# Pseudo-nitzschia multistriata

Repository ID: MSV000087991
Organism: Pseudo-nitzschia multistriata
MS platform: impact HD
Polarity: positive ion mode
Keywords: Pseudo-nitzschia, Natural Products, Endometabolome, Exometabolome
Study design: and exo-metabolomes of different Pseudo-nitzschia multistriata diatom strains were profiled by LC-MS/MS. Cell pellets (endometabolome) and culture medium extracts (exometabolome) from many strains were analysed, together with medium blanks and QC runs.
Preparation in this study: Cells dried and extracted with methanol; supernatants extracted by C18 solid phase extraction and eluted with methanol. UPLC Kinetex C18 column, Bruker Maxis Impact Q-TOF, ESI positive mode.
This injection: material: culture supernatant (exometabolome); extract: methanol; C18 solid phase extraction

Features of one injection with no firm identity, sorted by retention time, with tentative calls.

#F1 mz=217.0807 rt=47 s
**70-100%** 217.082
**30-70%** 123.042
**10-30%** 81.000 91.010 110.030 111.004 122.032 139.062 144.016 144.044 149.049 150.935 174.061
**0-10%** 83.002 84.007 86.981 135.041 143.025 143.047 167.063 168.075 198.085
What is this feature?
By mass alone: 84.007 C3H2NO2+. Formula: undetermined. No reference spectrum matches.

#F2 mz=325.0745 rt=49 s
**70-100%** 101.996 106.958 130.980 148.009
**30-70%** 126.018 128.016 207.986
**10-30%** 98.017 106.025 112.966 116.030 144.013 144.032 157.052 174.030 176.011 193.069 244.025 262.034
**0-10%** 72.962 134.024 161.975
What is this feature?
Formula: undetermined. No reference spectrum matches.

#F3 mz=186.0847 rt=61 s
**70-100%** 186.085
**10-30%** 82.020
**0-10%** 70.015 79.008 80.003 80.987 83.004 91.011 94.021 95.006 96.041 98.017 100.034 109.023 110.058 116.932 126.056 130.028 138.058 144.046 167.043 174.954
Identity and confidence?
Formula: undetermined. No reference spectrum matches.

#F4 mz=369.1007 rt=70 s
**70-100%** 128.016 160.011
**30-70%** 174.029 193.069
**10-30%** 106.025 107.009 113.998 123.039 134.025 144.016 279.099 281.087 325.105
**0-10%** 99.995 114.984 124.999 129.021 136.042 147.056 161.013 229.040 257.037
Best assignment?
Mass differences fit C6H8O6 to 193.069. Formula: undetermined. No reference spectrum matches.

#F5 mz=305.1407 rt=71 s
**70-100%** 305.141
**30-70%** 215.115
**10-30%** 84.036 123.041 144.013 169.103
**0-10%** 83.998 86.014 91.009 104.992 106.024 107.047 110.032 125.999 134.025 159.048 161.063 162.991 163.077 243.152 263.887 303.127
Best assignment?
Formula: undetermined. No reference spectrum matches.

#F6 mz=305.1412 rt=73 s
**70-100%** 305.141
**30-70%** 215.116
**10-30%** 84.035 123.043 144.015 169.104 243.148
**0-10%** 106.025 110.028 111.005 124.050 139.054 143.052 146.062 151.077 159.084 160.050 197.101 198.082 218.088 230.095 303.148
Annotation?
By mass alone: 160.050 C8H6N3O+, 124.050 C5H6N3O+. Formula: undetermined. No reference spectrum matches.

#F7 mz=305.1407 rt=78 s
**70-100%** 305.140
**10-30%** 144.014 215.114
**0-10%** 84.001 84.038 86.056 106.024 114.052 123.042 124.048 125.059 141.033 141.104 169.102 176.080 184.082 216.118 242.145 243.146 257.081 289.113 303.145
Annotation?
By mass alone: 169.102 C13H13+. Formula: undetermined. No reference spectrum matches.

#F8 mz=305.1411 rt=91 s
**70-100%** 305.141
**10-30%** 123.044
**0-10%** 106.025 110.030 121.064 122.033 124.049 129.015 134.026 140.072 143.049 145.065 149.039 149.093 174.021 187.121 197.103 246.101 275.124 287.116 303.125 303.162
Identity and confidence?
By mass alone: 143.049 C10H7O+. Formula: undetermined. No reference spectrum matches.

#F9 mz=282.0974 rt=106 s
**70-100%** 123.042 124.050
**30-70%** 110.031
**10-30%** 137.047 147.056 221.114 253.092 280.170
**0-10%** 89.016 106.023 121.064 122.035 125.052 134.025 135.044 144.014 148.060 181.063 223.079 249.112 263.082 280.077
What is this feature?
By mass alone: 122.035 C5H4N3O+, 121.064 C8H9O+. Formula: undetermined. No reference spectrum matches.

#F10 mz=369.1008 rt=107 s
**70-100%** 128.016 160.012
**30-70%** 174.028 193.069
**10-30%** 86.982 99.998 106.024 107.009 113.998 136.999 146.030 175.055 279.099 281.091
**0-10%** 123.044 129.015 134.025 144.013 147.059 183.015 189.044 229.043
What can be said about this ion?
Mass differences fit C6H8O6 to 193.069. By mass alone: 123.044 C7H7O2+. Formula: undetermined. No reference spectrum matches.

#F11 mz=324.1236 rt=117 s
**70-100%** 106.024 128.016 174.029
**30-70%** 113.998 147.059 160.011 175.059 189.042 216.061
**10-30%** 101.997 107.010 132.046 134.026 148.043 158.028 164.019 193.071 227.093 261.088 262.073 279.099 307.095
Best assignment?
Tentative formulas, best first: C11H22N3O6S+ (score 0.08, explains 67%). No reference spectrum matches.

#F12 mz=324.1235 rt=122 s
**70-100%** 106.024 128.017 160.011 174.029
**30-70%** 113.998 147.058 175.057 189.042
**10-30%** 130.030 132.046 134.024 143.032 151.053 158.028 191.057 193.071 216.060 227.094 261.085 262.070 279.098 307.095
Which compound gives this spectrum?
Tentative formulas, best first: C11H22N3O6S+ (score 0.08, explains 45%). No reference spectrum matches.

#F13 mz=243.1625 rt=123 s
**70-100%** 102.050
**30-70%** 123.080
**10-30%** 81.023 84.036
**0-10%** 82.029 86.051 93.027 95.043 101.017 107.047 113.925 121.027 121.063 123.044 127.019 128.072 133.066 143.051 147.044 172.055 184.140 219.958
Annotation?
Formula: undetermined. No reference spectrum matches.

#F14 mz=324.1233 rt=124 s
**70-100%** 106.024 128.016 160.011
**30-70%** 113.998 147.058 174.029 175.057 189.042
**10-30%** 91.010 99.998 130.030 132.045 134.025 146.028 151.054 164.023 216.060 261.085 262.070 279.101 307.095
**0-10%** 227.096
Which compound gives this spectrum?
Mass differences fit NH3 to 307.095, CH3NO to 279.101. Tentative formulas, best first: C11H22N3O6S+ (score 0.34, explains 46%). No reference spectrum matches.

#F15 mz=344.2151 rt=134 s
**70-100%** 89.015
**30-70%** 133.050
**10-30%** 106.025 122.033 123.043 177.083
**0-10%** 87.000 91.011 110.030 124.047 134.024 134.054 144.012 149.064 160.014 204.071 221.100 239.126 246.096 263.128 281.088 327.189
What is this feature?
By mass alone: 133.050 C5H9O4+. Formula: undetermined. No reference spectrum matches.

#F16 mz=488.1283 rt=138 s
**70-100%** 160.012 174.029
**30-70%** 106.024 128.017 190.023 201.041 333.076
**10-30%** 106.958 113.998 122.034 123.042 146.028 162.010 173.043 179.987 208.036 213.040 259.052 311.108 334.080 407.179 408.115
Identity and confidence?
Formula: undetermined. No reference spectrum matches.

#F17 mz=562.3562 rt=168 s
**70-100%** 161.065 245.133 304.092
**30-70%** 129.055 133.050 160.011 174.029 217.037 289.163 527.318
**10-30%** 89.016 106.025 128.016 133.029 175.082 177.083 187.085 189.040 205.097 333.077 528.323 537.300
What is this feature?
Mass differences fit H2O + NH3 to 527.318. By mass alone: 129.055 C6H9O3+. Formula: undetermined. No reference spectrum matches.

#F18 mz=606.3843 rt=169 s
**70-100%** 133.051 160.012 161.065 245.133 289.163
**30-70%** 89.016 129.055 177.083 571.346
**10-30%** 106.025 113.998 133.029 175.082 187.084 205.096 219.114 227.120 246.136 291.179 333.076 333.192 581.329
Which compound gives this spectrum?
Mass differences fit H2O + NH3 to 571.346. By mass alone: 133.051 C6H5N4+, 129.055 C6H9O3+. Formula: undetermined. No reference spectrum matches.

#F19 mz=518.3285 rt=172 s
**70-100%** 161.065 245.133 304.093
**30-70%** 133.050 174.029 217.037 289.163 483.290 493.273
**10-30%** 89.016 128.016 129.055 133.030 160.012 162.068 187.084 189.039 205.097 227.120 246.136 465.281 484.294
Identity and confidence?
Mass differences fit H2O + NH3 to 483.290. By mass alone: 129.055 C6H9O3+. Formula: undetermined. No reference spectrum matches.

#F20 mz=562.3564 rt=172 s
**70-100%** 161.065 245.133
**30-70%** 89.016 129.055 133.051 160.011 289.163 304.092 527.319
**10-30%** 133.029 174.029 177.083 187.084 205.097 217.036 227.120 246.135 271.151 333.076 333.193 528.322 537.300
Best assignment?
Mass differences fit H2O + NH3 to 527.319. By mass alone: 133.051 C6H5N4+, 129.055 C6H9O3+. Formula: undetermined. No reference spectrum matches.

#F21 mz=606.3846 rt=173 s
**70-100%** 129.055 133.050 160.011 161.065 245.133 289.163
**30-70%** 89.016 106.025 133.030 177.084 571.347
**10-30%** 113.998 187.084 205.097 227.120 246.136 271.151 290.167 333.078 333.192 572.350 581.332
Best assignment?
Mass differences fit H2O + NH3 to 571.347. By mass alone: 133.050 C6H5N4+, 129.055 C6H9O3+. Formula: undetermined. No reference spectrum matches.

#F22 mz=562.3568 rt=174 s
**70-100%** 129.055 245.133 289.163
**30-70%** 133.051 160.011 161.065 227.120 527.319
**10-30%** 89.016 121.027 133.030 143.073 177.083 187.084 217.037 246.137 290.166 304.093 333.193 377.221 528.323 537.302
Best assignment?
Mass differences fit H2O + NH3 to 527.319. By mass alone: 133.051 C6H5N4+, 129.055 C6H9O3+. Formula: undetermined. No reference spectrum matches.
